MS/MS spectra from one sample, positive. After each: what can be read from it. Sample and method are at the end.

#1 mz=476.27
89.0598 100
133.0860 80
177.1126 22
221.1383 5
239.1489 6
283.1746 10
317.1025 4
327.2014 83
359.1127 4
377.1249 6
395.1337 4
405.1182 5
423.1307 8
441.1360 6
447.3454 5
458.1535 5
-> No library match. Formula: undetermined. Low-mass fragments fit 133.0860 C6H13O3+, 89.0598 C4H9O2+. Commonly read as 133.0860 (polyethylene glycol unit), 89.0598 (polyethylene glycol unit), though other structures fit. Observed at 3.3 min.

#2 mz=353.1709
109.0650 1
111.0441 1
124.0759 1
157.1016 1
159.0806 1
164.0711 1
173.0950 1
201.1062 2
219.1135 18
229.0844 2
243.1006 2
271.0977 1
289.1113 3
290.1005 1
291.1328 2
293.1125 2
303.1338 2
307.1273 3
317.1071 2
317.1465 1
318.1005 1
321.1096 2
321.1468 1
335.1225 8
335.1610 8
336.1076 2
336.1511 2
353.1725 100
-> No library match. Formula: undetermined. Low-mass fragments fit 157.1016 C12H13+, 124.0759 C7H10NO+, 111.0441 C6H7O2+, 109.0650 C7H9O+. Observed at 3.1 min.

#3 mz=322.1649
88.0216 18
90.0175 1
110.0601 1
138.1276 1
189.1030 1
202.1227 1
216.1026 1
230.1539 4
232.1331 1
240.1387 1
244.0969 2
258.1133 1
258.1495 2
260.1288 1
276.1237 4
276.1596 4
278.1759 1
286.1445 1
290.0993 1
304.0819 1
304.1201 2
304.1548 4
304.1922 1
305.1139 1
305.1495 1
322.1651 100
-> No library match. Formula: undetermined. Low-mass fragments fit 138.1276 C9H16N+, 110.0601 C6H8NO+. Observed at 3.3 min.

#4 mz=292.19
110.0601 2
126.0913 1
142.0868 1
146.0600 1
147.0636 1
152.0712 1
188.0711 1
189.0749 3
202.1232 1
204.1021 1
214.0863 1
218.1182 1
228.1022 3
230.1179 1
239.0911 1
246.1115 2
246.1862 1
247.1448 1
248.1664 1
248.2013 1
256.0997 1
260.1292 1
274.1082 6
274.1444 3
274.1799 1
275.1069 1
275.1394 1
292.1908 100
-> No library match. Formula: undetermined. Low-mass fragments fit 152.0712 C8H10NO2+, 142.0868 C7H12NO2+, 126.0913 C7H12NO+, 110.0601 C6H8NO+. Observed at 3.1 min.

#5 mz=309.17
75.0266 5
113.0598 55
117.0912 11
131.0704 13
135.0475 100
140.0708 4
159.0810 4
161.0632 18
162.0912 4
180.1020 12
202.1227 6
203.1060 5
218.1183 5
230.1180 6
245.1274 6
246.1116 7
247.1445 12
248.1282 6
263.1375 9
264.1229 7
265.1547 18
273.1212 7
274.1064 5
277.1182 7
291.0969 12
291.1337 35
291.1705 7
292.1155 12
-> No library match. Formula: undetermined. Low-mass fragments fit 131.0704 C6H11O3+, 117.0912 C6H13O2+, 113.0598 C6H9O2+. Observed at 3.2 min.

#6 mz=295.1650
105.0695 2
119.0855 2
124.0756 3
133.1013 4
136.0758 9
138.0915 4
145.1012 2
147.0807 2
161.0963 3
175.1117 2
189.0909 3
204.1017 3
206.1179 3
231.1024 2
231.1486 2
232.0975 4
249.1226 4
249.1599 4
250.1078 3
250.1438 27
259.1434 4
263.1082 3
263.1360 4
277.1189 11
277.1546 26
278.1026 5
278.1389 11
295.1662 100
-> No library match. Formula: undetermined. Low-mass fragments fit 145.1012 C11H13+, 138.0915 C8H12NO+, 136.0758 C8H10NO+, 133.1013 C10H13+, 124.0756 C7H10NO+, 119.0855 C9H11+, 105.0695 C8H9+. Commonly read as 136.0758 (tyrosine immonium), though other structures fit. Observed at 3.2 min.

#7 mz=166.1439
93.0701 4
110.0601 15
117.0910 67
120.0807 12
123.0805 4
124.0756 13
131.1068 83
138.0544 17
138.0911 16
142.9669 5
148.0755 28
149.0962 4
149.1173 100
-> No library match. Formula: undetermined. Low-mass fragments fit 149.1173 C7H17O3+. Observed at 3.2 min.

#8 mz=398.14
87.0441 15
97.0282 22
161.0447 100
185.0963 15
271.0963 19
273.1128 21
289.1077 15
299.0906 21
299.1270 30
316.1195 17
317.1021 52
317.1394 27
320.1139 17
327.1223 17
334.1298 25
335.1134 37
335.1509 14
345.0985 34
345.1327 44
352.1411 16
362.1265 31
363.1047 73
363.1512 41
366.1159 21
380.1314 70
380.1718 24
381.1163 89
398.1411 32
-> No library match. Formula: undetermined. Low-mass fragments fit 161.0447 C6H9O5+, 87.0441 C4H7O2+. Observed at 3.2 min.

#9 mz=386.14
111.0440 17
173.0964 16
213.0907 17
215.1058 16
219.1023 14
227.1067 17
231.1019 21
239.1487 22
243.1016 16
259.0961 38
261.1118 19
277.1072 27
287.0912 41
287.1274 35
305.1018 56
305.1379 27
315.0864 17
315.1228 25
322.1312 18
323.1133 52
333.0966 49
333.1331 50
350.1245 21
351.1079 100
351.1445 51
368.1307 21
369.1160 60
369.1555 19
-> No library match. Formula: undetermined. Low-mass fragments fit 111.0440 C6H7O2+. Observed at 3.1 min.

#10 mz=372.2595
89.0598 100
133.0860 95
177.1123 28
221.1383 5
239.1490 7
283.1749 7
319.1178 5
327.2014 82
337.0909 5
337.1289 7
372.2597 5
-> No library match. Formula: undetermined. Low-mass fragments fit 133.0860 C6H13O3+, 89.0598 C4H9O2+. Commonly read as 133.0860 (polyethylene glycol unit), 89.0598 (polyethylene glycol unit), though other structures fit. Observed at 3.2 min.

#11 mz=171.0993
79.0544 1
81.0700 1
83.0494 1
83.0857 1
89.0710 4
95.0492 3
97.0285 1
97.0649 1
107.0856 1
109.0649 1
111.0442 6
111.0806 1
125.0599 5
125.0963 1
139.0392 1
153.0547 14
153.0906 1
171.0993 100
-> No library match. Formula: undetermined. Low-mass fragments fit 125.0599 C7H9O2+, 111.0442 C6H7O2+, 97.0649 C6H9O+, 97.0285 C5H5O2+, 95.0492 C6H7O+. Observed at 3.2 min.

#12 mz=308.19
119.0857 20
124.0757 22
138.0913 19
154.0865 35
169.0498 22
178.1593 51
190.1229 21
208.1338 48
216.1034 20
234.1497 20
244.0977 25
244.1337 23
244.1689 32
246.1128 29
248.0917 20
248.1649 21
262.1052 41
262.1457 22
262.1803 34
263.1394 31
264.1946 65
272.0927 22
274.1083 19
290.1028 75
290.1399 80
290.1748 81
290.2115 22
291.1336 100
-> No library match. Formula: undetermined. Low-mass fragments fit 119.0857 C9H11+. Observed at 3.2 min.

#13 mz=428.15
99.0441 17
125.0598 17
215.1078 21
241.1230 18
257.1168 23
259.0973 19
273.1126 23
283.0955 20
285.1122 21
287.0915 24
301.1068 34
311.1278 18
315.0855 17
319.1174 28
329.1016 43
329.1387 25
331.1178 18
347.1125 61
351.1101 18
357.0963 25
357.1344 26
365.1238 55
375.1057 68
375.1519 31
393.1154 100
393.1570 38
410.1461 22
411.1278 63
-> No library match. Formula: undetermined. Low-mass fragments fit 125.0598 C7H9O2+, 99.0441 C5H7O2+. Observed at 3.2 min.

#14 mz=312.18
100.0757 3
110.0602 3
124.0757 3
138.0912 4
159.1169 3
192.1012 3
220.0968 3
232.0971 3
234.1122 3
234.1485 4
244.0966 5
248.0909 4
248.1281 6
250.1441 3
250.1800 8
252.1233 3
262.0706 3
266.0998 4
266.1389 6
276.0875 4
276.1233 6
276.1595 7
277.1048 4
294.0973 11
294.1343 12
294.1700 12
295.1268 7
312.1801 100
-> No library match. Formula: undetermined. Low-mass fragments fit 159.1169 C12H15+, 124.0757 C7H10NO+, 110.0602 C6H8NO+, 100.0757 C5H10NO+. Observed at 3.2 min.

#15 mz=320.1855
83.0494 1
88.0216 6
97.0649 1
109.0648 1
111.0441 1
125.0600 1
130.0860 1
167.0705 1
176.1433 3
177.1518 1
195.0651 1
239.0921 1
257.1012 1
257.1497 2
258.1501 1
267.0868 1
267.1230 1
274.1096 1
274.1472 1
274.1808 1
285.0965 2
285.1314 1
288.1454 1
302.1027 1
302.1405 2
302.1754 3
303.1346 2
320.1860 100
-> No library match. Formula: undetermined. Low-mass fragments fit 125.0600 C7H9O2+, 111.0441 C6H7O2+, 109.0648 C7H9O+, 97.0649 C6H9O+, 83.0494 C5H7O+. Observed at 3.2 min.

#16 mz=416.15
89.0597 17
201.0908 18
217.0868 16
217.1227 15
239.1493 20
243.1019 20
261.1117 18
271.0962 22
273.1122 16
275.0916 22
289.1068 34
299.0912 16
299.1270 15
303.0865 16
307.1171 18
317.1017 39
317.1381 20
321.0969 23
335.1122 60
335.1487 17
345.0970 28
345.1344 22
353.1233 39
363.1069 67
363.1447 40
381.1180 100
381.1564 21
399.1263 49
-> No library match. Formula: undetermined. Low-mass fragments fit 89.0597 C4H9O2+. Commonly read as 89.0597 (polyethylene glycol unit), though other structures fit. Observed at 3.3 min.

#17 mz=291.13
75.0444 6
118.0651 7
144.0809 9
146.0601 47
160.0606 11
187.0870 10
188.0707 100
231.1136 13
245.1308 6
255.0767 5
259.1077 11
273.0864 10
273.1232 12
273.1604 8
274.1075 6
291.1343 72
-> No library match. Formula: undetermined. Low-mass fragments fit 118.0651 C8H8N+, 75.0444 C3H7O2+. Observed at 3.2 min.

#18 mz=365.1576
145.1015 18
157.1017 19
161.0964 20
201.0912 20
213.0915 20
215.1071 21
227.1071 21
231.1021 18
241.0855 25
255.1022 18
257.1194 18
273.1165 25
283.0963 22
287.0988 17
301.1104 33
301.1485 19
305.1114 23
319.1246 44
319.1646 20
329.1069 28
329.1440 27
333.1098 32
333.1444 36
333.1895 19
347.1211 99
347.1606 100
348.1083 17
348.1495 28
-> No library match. Formula: undetermined. Low-mass fragments fit 157.1017 C12H13+, 145.1015 C11H13+. Observed at 3.3 min.

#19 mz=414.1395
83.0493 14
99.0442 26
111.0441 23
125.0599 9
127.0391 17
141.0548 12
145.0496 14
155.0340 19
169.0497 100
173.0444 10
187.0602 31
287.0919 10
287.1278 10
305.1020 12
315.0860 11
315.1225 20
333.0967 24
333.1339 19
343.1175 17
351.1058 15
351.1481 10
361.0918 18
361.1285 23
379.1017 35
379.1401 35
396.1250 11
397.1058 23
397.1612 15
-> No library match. Formula: undetermined. Low-mass fragments fit 141.0548 C7H9O3+, 127.0391 C6H7O3+, 125.0599 C7H9O2+, 111.0441 C6H7O2+, 99.0442 C5H7O2+, 83.0493 C5H7O+. Observed at 3.2 min.

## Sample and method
Source given for the study: environmental samples
Mass spectrometer: Q Exactive
Study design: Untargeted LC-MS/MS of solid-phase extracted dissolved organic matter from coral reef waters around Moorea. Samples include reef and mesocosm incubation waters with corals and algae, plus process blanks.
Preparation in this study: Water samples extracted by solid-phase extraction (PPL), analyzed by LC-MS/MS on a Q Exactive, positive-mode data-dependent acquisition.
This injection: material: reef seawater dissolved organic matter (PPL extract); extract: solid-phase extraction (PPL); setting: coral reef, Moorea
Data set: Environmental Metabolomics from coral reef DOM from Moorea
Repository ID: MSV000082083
